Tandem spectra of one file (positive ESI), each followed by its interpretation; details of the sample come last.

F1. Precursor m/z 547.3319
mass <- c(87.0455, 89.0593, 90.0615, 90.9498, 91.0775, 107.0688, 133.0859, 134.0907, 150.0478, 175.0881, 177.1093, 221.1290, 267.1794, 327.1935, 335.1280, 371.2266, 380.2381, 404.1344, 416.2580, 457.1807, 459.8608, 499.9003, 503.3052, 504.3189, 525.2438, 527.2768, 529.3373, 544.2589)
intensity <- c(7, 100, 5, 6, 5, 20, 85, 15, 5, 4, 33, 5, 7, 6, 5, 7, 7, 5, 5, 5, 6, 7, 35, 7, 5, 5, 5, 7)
annotation <- c(NA, "C4H9O2+", NA, NA, NA, NA, "C6H13O3+", NA, NA, NA, NA, NA, "C12H27O6+", NA, NA, "C16H35O9+", NA, NA, NA, NA, NA, NA, "C22H47O12+ loss of C2H4O", NA, NA, NA, NA, NA)
What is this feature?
Likely dodecaethylene glycol, OCCOCCOCCOCCOCCOCCOCCOCCOCCOCCOCCOCCO (C24H50O13, [M+H]+). tR 1.0 min.
Chance of each structure for C24H50O13 [M+H]+: dodecaethylene glycol, OCCOCCOCCOCCOCCOCCOCCOCCOCCOCCOCCOCCO, p=0.83; OCCOCCOCCOCCOCCOCCCCOCCOCCOCCOCCOCCOO, p=0.06; none of these, p=0.11

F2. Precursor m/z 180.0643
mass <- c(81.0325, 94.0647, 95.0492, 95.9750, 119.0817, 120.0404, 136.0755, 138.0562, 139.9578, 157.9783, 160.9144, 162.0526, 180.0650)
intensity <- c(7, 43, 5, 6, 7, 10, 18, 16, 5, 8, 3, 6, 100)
annotation <- c("C5H5O+ loss of C4H5NO2", "C6H8N+ loss of C3H2O3", "C6H7O+ loss of C3H3NO2", NA, NA, NA, "C8H10NO+ loss of CO2", NA, NA, NA, NA, NA, "C9H10NO3+ precursor")
What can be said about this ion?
Likely 4-Acetamidobenzoic acid, CC(=O)Nc1ccc(C(=O)O)cc1 (C9H9NO3, [M+H]+). tR 1.0 min.
Chance of each structure for C9H9NO3 [M+H]+: 4-Acetamidobenzoic acid, CC(=O)Nc1ccc(C(=O)O)cc1, p=0.87; none of these, p=0.13

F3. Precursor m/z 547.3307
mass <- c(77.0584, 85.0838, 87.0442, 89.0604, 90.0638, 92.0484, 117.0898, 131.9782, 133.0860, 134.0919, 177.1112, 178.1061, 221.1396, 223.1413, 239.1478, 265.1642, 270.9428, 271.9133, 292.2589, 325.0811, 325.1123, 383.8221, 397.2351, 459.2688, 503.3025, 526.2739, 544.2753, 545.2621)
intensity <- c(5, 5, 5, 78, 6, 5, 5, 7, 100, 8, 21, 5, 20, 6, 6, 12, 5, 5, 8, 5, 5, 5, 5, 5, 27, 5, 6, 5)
annotation <- c(NA, NA, "C4H7O2+", "C4H9O2+", NA, NA, "C6H13O2+", NA, "C6H13O3+", NA, "C8H17O4+", NA, NA, NA, "C10H23O6+", "C12H25O6+", NA, NA, NA, NA, NA, NA, NA, NA, NA, NA, NA, NA)
What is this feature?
Likely dodecaethylene glycol, OCCOCCOCCOCCOCCOCCOCCOCCOCCOCCOCCOCCO (C24H50O13, [M+H]+). tR 1.0 min.
Chance of each structure for C24H50O13 [M+H]+: dodecaethylene glycol, OCCOCCOCCOCCOCCOCCOCCOCCOCCOCCOCCOCCO, p=0.82; OCCOCCOCCOCCOCCOCCCCOCCOCCOCCOCCOCCOO, p=0.05; none of these, p=0.13

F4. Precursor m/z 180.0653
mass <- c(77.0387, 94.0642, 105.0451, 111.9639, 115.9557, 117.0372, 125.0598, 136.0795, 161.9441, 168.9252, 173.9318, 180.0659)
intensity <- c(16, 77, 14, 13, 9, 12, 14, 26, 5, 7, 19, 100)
annotation <- c("C6H5+", "C6H8N+ loss of C3H2O3", NA, NA, NA, NA, "C7H9O2+ loss of C2HNO", NA, NA, NA, NA, "C9H10NO3+ precursor")
What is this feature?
[M+H]+ of C9H9NO3; best candidate, uncertain: 4-Acetamidobenzoic acid, CC(=O)Nc1ccc(C(=O)O)cc1. Class: Benzene and substituted derivatives. tR 1.0 min.
Chance of each structure for C9H9NO3 [M+H]+: 4-Acetamidobenzoic acid, CC(=O)Nc1ccc(C(=O)O)cc1, p=0.64; 5-[(E)-3-oxobut-1-enyl]-1H-pyrrole-2-carboxylic acid, CC(=O)C=Cc1ccc(C(=O)O)[nH]1, p=0.04; 3-acetamidobenzoic acid, CC(=O)Nc1cccc(C(=O)O)c1, p=0.03; none of these, p=0.29

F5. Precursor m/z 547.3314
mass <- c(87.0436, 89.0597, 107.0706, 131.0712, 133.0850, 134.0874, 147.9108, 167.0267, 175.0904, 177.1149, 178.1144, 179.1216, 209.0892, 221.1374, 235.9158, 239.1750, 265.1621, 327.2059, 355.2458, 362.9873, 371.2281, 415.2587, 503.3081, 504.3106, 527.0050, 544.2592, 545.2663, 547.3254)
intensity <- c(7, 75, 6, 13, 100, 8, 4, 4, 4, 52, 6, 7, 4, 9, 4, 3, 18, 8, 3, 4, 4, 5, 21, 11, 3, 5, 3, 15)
annotation <- c("C4H7O2+", "C4H9O2+", "C4H11O3+", NA, "C6H13O3+", NA, NA, NA, NA, NA, NA, NA, NA, "C10H21O5+", NA, NA, NA, NA, NA, NA, NA, NA, NA, NA, NA, NA, NA, "C24H51O13+ precursor")
Identity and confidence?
Likely dodecaethylene glycol, OCCOCCOCCOCCOCCOCCOCCOCCOCCOCCOCCOCCO (C24H50O13, [M+H]+). This scan alone may not settle the call. tR 1.1 min.
Chance of each structure for C24H50O13 [M+H]+: dodecaethylene glycol, OCCOCCOCCOCCOCCOCCOCCOCCOCCOCCOCCOCCO, p=0.77; OCCOCCOCCOCCOCCOCCCCOCCOCCOCCOCCOCCOO, p=0.05; none of these, p=0.18

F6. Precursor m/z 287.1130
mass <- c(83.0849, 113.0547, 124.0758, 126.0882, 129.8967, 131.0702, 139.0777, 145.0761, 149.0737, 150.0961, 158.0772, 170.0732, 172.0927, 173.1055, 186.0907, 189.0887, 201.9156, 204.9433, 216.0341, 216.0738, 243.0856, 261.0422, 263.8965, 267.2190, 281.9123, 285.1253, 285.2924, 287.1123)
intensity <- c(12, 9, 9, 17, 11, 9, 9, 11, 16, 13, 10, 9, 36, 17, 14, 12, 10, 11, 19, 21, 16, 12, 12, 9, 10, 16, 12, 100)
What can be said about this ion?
Low-mass fragments fit 145.0761 C9H9N2+, 131.0702 C6H11O3+, 124.0758 C7H10NO+, 83.0849 C6H11+. tR 1.1 min.

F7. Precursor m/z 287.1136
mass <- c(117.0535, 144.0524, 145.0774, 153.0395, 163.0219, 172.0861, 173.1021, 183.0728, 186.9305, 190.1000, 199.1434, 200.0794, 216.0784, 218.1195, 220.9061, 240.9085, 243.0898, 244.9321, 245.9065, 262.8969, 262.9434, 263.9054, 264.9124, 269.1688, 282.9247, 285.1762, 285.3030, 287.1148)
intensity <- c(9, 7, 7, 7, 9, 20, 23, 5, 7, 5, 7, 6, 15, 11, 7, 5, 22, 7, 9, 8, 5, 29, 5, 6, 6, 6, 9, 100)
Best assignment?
Ion formula probably C14H15N4O3+. tR 1.1 min.

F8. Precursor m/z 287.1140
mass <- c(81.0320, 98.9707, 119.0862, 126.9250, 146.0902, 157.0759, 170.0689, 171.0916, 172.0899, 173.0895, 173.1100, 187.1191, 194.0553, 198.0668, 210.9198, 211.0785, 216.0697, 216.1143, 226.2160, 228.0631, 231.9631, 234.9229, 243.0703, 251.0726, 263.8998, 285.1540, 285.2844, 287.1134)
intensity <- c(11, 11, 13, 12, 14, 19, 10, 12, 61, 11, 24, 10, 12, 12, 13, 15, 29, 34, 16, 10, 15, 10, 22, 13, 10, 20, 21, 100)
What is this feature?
Ion formula probably C14H15N4O3+. tR 1.1 min.

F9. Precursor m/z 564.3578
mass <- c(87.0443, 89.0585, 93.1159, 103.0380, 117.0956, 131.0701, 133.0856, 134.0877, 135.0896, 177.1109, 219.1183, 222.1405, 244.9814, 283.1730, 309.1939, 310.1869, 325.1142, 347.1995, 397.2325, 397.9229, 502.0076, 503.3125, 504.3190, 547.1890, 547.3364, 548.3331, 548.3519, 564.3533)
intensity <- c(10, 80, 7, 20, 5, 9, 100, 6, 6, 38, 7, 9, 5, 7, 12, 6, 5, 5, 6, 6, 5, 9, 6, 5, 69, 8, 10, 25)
annotation <- c("C4H7O2+", "C4H9O2+", NA, "C4H7O3+", NA, "C6H11O3+", "C6H13O3+", NA, NA, "C8H17O4+", NA, NA, NA, NA, "C17H27NO4+•", NA, NA, NA, NA, NA, NA, NA, NA, NA, NA, NA, NA, "C24H54NO13+ precursor")
Which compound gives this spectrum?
Likely dodecaethylene glycol, OCCOCCOCCOCCOCCOCCOCCOCCOCCOCCOCCOCCO (C24H50O13, [M+NH4]+). This scan alone may not settle the call. tR 1.2 min.
Chance of each structure for C24H50O13 [M+NH4]+: dodecaethylene glycol, OCCOCCOCCOCCOCCOCCOCCOCCOCCOCCOCCOCCO, p=0.77; COC(COCCOCCOCCOCCOCCOCCOCCOCCOCCOCCO)OC, p=0.04; OCCOCCOCCOCCOCCOCCCCOCCOCCOCCOCCOCCOO, p=0.03; none of these, p=0.16

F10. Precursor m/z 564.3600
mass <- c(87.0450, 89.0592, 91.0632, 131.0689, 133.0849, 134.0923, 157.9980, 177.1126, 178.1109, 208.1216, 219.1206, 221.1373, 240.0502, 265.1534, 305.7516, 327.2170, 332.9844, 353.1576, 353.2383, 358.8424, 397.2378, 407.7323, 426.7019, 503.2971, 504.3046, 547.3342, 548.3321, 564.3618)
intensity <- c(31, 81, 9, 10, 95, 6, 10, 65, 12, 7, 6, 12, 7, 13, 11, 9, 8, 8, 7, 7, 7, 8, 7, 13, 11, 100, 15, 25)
annotation <- c(NA, "C4H9O2+", NA, "C6H11O3+", "C6H13O3+", NA, NA, "C8H17O4+", NA, NA, NA, "C10H21O5+", "C10H10NO6+", NA, NA, NA, NA, NA, NA, NA, NA, NA, NA, NA, NA, NA, NA, "C24H54NO13+ precursor")
What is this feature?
Ion formula probably C24H54NO13+. This scan alone may not settle the call. tR 1.2 min.

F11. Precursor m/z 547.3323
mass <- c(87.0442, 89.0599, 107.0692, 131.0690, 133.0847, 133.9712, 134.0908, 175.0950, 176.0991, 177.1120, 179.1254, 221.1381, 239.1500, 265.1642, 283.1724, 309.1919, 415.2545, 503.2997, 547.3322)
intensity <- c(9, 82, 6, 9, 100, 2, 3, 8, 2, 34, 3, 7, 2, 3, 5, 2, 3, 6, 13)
annotation <- c("C4H7O2+", "C4H9O2+", "C4H11O3+", "C6H11O3+", "C6H13O3+", NA, NA, NA, NA, "C8H17O4+", NA, "C10H21O5+", NA, NA, NA, NA, NA, NA, "C24H51O13+ precursor")
What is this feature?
Likely dodecaethylene glycol, OCCOCCOCCOCCOCCOCCOCCOCCOCCOCCOCCOCCO (C24H50O13, [M+H]+). This scan alone may not settle the call. tR 1.2 min.
Chance of each structure for C24H50O13 [M+H]+: dodecaethylene glycol, OCCOCCOCCOCCOCCOCCOCCOCCOCCOCCOCCOCCO, p=0.76; OCCOCCOCCOCCOCCOCCCCOCCOCCOCCOCCOCCOO, p=0.04; none of these, p=0.20

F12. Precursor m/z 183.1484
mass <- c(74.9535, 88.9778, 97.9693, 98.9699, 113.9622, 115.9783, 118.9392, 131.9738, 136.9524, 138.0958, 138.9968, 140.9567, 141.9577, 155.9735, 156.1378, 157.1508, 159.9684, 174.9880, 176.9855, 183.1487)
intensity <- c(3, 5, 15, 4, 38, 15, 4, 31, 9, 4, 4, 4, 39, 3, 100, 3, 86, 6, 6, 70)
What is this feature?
Likely formula C10H18N2O ([M+H]+, ion C10H19N2O+). Some main peaks are unassigned, so the spectrum may be mixed. tR 1.2 min.

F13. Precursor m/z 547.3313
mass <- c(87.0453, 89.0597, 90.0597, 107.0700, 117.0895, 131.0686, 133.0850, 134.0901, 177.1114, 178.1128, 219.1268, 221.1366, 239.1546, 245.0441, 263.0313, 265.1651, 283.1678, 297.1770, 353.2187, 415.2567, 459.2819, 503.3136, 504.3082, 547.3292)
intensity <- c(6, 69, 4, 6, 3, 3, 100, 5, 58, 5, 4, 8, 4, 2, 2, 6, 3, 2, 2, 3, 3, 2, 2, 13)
annotation <- c(NA, "C4H9O2+", NA, "C4H11O3+", NA, NA, "C6H13O3+", NA, "C8H17O4+", NA, NA, NA, NA, NA, NA, NA, NA, NA, NA, NA, NA, NA, NA, "C24H51O13+ precursor")
Identity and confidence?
[M+H]+ of C24H50O13; best candidate, uncertain: dodecaethylene glycol, OCCOCCOCCOCCOCCOCCOCCOCCOCCOCCOCCOCCO. Class: Organooxygen compounds. tR 1.2 min.
Chance of each structure for C24H50O13 [M+H]+: dodecaethylene glycol, OCCOCCOCCOCCOCCOCCOCCOCCOCCOCCOCCOCCO, p=0.69; none of these, p=0.31

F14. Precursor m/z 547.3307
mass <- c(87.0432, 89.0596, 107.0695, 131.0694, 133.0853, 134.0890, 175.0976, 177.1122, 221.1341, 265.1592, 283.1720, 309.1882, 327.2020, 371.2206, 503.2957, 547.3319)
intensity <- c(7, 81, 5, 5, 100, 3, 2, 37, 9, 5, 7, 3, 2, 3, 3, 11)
annotation <- c("C4H7O2+", "C4H9O2+", "C4H11O3+", "C6H11O3+", "C6H13O3+", NA, NA, "C8H17O4+", NA, NA, NA, NA, NA, NA, NA, "C24H51O13+ precursor")
What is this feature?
[M+H]+ of C24H50O13; best candidate, uncertain: dodecaethylene glycol, OCCOCCOCCOCCOCCOCCOCCOCCOCCOCCOCCOCCO. tR 1.3 min.
Chance of each structure for C24H50O13 [M+H]+: dodecaethylene glycol, OCCOCCOCCOCCOCCOCCOCCOCCOCCOCCOCCOCCO, p=0.70; none of these, p=0.30

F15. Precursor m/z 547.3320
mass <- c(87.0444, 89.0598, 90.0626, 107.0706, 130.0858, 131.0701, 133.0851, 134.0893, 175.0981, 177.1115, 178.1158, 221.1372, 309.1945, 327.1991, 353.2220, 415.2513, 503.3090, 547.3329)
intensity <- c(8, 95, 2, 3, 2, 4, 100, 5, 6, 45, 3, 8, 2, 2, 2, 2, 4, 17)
annotation <- c("C4H7O2+", "C4H9O2+", NA, NA, NA, "C6H11O3+", "C6H13O3+", NA, NA, "C8H17O4+", NA, "C10H21O5+", NA, NA, NA, NA, NA, "C24H51O13+ precursor")
Annotation?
[M+H]+ of C24H50O13; best candidate, uncertain: dodecaethylene glycol, OCCOCCOCCOCCOCCOCCOCCOCCOCCOCCOCCOCCO. tR 1.3 min.
Chance of each structure for C24H50O13 [M+H]+: dodecaethylene glycol, OCCOCCOCCOCCOCCOCCOCCOCCOCCOCCOCCOCCO, p=0.70; none of these, p=0.30

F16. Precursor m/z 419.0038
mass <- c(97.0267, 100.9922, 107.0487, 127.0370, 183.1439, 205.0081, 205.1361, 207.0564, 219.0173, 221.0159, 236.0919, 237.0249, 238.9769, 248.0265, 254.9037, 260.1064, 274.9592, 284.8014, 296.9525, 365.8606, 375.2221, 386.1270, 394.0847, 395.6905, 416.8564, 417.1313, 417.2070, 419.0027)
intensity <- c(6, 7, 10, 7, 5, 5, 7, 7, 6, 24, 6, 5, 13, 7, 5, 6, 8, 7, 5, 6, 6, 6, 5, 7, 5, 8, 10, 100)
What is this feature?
Ion formula probably C12H19Cl3NaO8+. This scan alone may not settle the call. tR 1.4 min.

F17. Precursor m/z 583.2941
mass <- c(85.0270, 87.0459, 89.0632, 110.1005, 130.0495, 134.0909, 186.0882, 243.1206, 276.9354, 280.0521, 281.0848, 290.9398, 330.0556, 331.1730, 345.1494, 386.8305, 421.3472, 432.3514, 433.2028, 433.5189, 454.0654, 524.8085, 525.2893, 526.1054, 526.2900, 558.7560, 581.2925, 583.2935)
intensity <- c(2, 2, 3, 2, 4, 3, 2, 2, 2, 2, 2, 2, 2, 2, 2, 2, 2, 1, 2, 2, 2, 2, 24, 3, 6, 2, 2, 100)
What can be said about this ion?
Low-mass fragments fit 130.0495 C5H8NO3+. tR 1.4 min.

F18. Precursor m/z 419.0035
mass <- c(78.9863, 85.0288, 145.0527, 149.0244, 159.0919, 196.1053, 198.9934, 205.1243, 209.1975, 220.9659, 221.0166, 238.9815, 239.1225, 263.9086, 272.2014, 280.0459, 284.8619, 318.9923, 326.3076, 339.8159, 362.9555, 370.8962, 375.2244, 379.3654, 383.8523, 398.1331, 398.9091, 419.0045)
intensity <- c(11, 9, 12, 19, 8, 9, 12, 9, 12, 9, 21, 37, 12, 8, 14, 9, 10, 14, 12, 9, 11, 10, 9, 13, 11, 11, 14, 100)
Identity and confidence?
Ion formula probably C12H19Cl3NaO8+. This scan alone may not settle the call. tR 1.4 min.

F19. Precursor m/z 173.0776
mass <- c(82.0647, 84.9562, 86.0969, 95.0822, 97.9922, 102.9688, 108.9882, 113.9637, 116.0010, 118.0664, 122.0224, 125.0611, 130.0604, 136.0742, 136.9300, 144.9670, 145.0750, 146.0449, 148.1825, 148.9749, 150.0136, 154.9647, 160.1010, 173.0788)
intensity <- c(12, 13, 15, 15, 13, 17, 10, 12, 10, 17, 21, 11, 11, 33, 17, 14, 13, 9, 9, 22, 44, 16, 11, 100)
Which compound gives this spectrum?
Low-mass fragments fit 82.0647 C5H8N+. tR 1.5 min.

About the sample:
Species: Homo sapiens
MS platform: maXis
Sample: extract: 90% ethanol-water; material: feces (swab extract)
Project: AMG Veg 500 09222016
